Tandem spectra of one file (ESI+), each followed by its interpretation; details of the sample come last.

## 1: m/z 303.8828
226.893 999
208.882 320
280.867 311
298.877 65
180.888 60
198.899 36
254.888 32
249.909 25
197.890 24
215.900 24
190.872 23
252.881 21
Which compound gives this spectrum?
Likely inorganic or metal-containing ion. Confidence 0.80. tR 162 s.

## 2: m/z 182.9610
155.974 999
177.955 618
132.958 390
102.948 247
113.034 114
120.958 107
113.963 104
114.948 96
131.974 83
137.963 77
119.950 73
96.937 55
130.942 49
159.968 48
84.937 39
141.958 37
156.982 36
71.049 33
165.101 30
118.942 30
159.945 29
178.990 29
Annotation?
Likely inorganic or metal-containing ion. Confidence 0.80. tR 163 s.

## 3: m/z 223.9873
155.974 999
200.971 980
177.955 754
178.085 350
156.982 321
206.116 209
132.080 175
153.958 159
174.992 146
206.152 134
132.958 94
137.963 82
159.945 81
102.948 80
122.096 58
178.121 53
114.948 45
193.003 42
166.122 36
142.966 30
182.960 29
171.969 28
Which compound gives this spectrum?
Likely inorganic or metal-containing ion. Confidence 0.80. tR 164 s.

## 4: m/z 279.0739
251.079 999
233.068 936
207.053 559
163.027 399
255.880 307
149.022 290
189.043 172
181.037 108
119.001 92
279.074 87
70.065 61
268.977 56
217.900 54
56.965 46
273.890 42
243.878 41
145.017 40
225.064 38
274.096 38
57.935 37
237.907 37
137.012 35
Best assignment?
Likely metal adduct ion. Confidence 0.60. tR 165 s.

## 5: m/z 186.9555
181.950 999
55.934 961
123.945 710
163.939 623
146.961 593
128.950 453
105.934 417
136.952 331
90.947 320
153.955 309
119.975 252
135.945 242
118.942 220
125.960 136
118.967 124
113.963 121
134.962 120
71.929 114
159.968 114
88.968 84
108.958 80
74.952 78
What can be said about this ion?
Likely inorganic or metal-containing ion. Confidence 0.80. tR 166 s.

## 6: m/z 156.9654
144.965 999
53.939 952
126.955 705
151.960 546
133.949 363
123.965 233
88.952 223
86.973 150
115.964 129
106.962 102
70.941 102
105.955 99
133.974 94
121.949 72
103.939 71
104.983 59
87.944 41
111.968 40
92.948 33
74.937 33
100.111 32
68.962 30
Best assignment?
Likely inorganic or metal-containing ion. Confidence 0.80. tR 167 s.

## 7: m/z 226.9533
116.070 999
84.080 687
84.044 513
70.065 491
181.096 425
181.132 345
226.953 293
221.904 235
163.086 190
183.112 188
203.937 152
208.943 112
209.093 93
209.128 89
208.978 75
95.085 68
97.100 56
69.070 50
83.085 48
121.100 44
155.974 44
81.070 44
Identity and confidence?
Likely iron adduct ion: FeC3H9NO5S+. A better scan would help confirm this. Confidence 0.73. tR 167 s.

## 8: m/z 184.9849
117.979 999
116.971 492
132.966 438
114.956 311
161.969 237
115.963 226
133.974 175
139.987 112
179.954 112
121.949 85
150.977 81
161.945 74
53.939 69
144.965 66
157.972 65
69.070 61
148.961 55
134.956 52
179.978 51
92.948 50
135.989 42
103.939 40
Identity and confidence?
Likely inorganic or metal-containing ion. Confidence 0.80. tR 168 s.

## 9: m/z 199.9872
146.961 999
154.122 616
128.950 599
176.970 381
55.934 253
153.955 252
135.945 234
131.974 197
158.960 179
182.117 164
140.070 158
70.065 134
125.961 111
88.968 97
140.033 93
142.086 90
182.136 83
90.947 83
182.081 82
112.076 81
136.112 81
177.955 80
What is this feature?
Likely inorganic or metal-containing ion. A better scan would help confirm this. Confidence 0.78. tR 168 s.

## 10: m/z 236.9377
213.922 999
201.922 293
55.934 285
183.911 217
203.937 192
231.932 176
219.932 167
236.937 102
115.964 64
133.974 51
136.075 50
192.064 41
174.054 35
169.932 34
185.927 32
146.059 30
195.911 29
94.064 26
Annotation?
Likely inorganic or metal-containing ion. Confidence 0.80. tR 169 s.

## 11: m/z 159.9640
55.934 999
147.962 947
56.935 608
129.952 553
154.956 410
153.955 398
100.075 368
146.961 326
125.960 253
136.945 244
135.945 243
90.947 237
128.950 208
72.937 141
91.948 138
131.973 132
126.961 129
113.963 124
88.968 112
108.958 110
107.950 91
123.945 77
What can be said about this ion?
Likely inorganic or metal-containing ion. Confidence 0.80. tR 169 s.

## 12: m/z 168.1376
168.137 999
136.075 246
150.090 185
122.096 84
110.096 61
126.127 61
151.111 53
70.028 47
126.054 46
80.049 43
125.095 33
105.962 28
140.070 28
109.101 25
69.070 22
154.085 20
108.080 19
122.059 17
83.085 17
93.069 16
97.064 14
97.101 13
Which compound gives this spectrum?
Neutral losses: NH3 to 151.111, C2H2O to 126.127, C2H6O to 122.096. The ion is C10H18NO+. A better scan would help confirm this. tR 170 s.

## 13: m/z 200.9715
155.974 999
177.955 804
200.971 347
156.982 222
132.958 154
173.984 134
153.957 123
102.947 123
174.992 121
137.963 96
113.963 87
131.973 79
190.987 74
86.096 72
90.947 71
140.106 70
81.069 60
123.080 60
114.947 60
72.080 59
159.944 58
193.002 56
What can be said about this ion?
Likely inorganic or metal-containing ion. Confidence 0.80. tR 170 s.

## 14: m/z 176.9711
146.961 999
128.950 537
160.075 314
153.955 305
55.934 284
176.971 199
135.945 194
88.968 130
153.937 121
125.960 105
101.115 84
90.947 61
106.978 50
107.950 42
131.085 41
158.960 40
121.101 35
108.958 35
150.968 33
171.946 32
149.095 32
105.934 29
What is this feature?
Likely inorganic or metal-containing ion. Confidence 0.80. tR 171 s.

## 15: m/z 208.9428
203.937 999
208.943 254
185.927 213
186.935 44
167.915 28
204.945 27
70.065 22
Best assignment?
Likely inorganic or metal-containing ion. Confidence 0.80. tR 172 s.

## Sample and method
Source given for the study: environmental samples
This injection: method: laboratory 16; material: algae extract; extract: PPL solid-phase extraction
Data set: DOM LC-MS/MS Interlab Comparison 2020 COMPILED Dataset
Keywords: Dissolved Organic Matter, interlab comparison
